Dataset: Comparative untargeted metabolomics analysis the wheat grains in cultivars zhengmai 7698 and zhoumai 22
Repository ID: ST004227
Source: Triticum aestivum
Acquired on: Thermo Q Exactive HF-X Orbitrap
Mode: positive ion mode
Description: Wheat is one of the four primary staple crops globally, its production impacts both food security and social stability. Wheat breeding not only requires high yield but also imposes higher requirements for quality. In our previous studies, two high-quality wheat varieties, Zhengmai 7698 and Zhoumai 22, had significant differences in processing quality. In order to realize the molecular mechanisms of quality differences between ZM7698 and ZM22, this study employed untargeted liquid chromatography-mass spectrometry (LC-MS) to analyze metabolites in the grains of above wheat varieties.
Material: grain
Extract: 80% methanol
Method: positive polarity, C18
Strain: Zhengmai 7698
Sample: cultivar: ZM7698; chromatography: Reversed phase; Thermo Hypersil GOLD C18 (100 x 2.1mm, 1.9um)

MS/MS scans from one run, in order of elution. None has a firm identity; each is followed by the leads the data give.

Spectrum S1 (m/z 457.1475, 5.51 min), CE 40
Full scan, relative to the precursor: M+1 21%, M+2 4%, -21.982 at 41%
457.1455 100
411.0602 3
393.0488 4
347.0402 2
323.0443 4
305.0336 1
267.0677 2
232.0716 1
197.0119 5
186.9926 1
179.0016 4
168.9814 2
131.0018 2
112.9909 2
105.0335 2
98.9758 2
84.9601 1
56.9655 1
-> No annotation.

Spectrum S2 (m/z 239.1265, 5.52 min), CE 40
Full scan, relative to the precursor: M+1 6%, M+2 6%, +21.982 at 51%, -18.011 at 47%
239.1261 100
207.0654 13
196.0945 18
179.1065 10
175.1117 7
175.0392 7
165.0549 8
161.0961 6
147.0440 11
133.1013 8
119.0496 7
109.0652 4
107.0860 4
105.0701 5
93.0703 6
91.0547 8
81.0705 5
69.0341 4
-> Mass differences fit C2H4O2 to 179.1065, CH2O2 + H2O to 175.1117. By mass alone: 133.1013 C10H13+, 109.0652 C7H9O+, 107.0860 C8H11+, 105.0701 C8H9+, 93.0703 C7H9+, 91.0547 C7H7+, 81.0705 C6H9+, 69.0341 C4H5O+. Often a marker: 91.0547 (benzyl or tropylium); isomers are possible.

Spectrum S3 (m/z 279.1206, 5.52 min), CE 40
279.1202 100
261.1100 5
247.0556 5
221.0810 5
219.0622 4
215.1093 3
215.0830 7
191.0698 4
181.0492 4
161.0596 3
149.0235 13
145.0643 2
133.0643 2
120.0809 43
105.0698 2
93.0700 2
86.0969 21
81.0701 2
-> By mass alone: 120.0809 C8H10N+, 93.0700 C7H9+, 86.0969 C5H12N+. Often a marker: 120.0809 (phenylalanine immonium), 86.0969 (leucine or isoleucine immonium); isomers are possible. The spectrum may be mixed.

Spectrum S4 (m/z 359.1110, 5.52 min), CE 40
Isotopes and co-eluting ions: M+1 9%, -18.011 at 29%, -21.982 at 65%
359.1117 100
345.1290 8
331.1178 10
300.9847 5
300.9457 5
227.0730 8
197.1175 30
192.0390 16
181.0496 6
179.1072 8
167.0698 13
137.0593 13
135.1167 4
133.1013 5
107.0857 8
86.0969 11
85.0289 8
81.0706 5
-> Mass differences fit CO to 331.1178. By mass alone: 135.1167 C10H15+, 133.1013 C10H13+, 107.0857 C8H11+, 86.0969 C5H12N+, 85.0289 C4H5O2+, 81.0706 C6H9+. Often a marker: 86.0969 (leucine or isoleucine immonium); isomers are possible.

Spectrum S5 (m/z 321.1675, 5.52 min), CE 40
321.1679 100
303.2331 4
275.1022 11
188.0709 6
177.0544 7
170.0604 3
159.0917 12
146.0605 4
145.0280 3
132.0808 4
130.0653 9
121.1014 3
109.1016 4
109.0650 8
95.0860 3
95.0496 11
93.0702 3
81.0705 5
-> Ion C16H26NaO5+, likely [M+Na]+ of C16H26O5; structure open. This scan alone may not settle the call. (p = 0.88) The spectrum may be mixed.
Peaks:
- 81.0705 C6H9+
- 93.0702 C7H9+
- 95.0496 C6H7O+
- 95.0860 C7H11+
- 109.0650 C7H9O+
- 109.1016 C8H13+
- 121.1014 C9H13+
- 145.0280 C9H5O2+
- 321.1679 precursor

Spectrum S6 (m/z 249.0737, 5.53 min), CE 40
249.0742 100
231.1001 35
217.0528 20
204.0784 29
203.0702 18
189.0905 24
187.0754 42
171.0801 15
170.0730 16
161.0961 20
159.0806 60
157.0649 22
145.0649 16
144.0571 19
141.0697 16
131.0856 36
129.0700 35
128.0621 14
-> Tentative composition C11H14NaO5+. This ion alone may not settle the call. (p = 0.82) The spectrum may be mixed.
Peaks:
- 128.0621 C10H8+•
- 129.0700 C10H9+
- 131.0856 C10H11+
- 144.0571 C10H8O+•
- 145.0649 C10H9O+
- 157.0649 C11H9O+ (H5NaO4 lost)
- 249.0742 precursor

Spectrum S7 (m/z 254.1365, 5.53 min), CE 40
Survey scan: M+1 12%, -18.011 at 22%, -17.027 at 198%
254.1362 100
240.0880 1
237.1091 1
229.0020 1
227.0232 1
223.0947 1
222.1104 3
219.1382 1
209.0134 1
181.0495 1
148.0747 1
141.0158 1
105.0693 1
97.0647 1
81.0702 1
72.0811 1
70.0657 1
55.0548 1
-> Tentative composition C11H21NNaO4+. (p = 0.59).
Peaks:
- 55.0548 C4H7+
- 70.0657 C4H8N+
- 72.0811 C4H10N+
- 81.0702 C6H9+
- 97.0647 C6H9O+
- 105.0693 C8H9+
- 141.0158 C4H6NaO4+
- 222.1104 C10H17NNaO3+ (CH4O lost)
- 223.0947 C10H16NaO4+ (CH5N lost)
- 254.1362 precursor

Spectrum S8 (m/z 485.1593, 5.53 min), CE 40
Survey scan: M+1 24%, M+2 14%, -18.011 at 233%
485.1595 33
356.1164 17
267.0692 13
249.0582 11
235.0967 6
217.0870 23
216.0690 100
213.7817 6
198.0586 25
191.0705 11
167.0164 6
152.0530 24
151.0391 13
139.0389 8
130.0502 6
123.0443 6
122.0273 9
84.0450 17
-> Mass differences fit C5H7NO3 to 356.1164. Formula candidates: C21H29N2O9S+ (93% of fragment height). If C21H29N2O9S+: peaks explained: 356.1164 C16H22NO6S+, 267.0692 C13H15O4S+, 249.0582 C13H13O3S+, 235.0967 C13H15O4+, 217.0870 C13H13O3+, 216.0690 C9H14NO3S+, 198.0586 C9H12NO2S+, 191.0705 C11H11O3+, 167.0164 C8H7O2S+, 152.0530 C8H10NS+, 151.0391 C8H7O3+, 139.0389 C7H7O3+, 130.0502 C5H8NO3+, 123.0443 C7H7O2+, 122.0273 C3H8NO2S+, 84.0450 C4H6NO+.
